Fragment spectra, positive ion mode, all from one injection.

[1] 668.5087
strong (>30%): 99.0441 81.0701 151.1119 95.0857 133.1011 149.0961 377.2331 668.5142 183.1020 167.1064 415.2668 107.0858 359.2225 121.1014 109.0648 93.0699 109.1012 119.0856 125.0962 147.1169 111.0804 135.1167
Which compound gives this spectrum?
C38H70NO8+; most likely C38H66O8 as [M+NH4]+. No structure assigned. Retention time: 6.3 min.
Annotated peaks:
  81.0701 = C6H9+
  93.0699 = C7H9+
  95.0857 = C7H11+
  99.0441 = C5H7O2+
  107.0858 = C8H11+
  109.0648 = C7H9O+
  109.1012 = C8H13+
  111.0804 = C7H11O+
  119.0856 = C9H11+
  125.0962 = C8H13O+
  147.1169 = C11H15+
  149.0961 = C10H13O+
  151.1119 = C10H15O+
  167.1064 = C10H15O2+
  183.1020 = C10H15O3+
  359.2225 = C22H31O4+
  668.5142 = C38H70NO8+ precursor

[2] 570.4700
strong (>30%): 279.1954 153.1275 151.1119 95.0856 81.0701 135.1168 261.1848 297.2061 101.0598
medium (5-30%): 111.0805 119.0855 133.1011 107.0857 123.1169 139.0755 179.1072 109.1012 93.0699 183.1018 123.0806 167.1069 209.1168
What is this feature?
Ion formula probably C33H64NO6+. Retention time: 6.3 min.
Annotated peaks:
  81.0701 = C6H9+
  93.0699 = C7H9+
  95.0856 = C7H11+
  101.0598 = C5H9O2+
  107.0857 = C8H11+
  109.1012 = C8H13+
  111.0805 = C7H11O+
  119.0855 = C9H11+
  123.0806 = C8H11O+
  123.1169 = C9H15+
  139.0755 = C8H11O2+
  151.1119 = C10H15O+
  153.1275 = C10H17O+
  167.1069 = C10H15O2+
  179.1072 = C11H15O2+
  183.1018 = C10H15O3+
  209.1168 = C12H17O3+
  261.1848 = C17H25O2+
  279.1954 = C17H27O3+
  297.2061 = C17H29O4+

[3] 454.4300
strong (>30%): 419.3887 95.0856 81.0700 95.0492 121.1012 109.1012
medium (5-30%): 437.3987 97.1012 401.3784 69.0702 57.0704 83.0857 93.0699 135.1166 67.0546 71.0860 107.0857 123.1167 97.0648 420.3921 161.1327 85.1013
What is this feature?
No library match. No confident formula. Low-mass fragments fit 161.1327 C12H17+, 123.1167 C9H15+, 109.1012 C8H13+, 107.0857 C8H11+, 97.1012 C7H13+, 95.0856 C7H11+, 93.0699 C7H9+, 85.1013 C6H13+, 83.0857 C6H11+, 81.0700 C6H9+, 71.0860 C5H11+, 69.0702 C5H9+, 67.0546 C5H7+, 57.0704 C4H9+. Retention time: 6.3 min.

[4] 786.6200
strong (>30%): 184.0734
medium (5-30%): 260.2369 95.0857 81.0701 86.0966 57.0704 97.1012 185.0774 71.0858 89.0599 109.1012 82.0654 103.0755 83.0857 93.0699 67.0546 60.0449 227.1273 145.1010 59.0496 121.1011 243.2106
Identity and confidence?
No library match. No confident formula. Low-mass fragments fit 145.1010 C11H13+, 109.1012 C8H13+, 103.0755 C5H11O2+, 97.1012 C7H13+, 95.0857 C7H11+, 93.0699 C7H9+, 89.0599 C4H9O2+, 86.0966 C5H12N+, 83.0857 C6H11+, 82.0654 C5H8N+, 81.0701 C6H9+, 71.0858 C5H11+, 67.0546 C5H7+, 60.0449 C2H6NO+, 59.0496 C3H7O+, 57.0704 C4H9+. Retention time: 6.3 min.

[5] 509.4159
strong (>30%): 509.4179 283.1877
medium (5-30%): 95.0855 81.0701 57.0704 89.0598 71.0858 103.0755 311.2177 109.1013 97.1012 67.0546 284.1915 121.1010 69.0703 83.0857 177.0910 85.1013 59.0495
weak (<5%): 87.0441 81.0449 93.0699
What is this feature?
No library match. No confident formula. Low-mass fragments fit 109.1013 C8H13+, 103.0755 C5H11O2+, 97.1012 C7H13+, 95.0855 C7H11+, 89.0598 C4H9O2+, 87.0441 C4H7O2+, 85.1013 C6H13+, 83.0857 C6H11+, 81.0701 C6H9+, 71.0858 C5H11+, 69.0703 C5H9+, 67.0546 C5H7+, 59.0495 C3H7O+, 57.0704 C4H9+. Retention time: 6.3 min.

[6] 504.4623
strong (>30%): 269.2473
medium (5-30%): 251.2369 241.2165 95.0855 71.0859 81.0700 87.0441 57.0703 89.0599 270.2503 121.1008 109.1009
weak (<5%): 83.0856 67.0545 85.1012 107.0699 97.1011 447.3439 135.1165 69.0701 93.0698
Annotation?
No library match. Ranked ion formulas (unconfirmed): C29H62NO5+ (93% of fragment height). The first would be C29H58O5 as [M+NH4]+. Under C29H62NO5+: fragment formulas: 269.2473 C17H33O2+, 251.2369 C17H31O+, 241.2165 C15H29O2+, 109.1009 C8H13+, 95.0855 C7H11+, 87.0441 C4H7O2+, 85.1012 C6H13+, 83.0856 C6H11+, 81.0700 C6H9+, 71.0859 C5H11+, 67.0545 C5H7+, 57.0703 C4H9+. Retention time: 6.3 min.

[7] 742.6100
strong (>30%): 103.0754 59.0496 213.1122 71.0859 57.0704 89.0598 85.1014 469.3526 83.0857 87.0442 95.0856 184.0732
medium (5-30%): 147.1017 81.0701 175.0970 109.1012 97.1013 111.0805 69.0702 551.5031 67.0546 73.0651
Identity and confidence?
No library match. No confident formula. Low-mass fragments fit 109.1012 C8H13+, 97.1013 C7H13+, 95.0856 C7H11+, 89.0598 C4H9O2+, 87.0442 C4H7O2+, 85.1014 C6H13+, 83.0857 C6H11+, 81.0701 C6H9+, 73.0651 C4H9O+, 71.0859 C5H11+, 69.0702 C5H9+, 67.0546 C5H7+, 59.0496 C3H7O+, 57.0704 C4H9+. Retention time: 6.3 min.

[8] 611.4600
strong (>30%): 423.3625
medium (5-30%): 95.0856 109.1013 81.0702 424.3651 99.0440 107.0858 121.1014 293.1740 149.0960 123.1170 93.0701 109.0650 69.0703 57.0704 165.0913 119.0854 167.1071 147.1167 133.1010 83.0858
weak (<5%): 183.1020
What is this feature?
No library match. No confident formula. Low-mass fragments fit 147.1167 C11H15+, 123.1170 C9H15+, 119.0854 C9H11+, 109.1013 C8H13+, 109.0650 C7H9O+, 107.0858 C8H11+, 95.0856 C7H11+, 93.0701 C7H9+, 83.0858 C6H11+, 81.0702 C6H9+, 69.0703 C5H9+, 57.0704 C4H9+. Retention time: 6.4 min.

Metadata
Organism: Homo sapiens
Instrument: Q Exactive
Study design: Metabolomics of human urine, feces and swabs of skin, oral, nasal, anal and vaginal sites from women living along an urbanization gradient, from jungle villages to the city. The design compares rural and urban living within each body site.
Clinical group: healthy
Material: oral cavity
Extract: ethanol-water (9:1)
Method: C18 positive ESI, Q Exactive
Title: Amerindians UrbanizationGradient
Tags: feces, urine, skin, urban
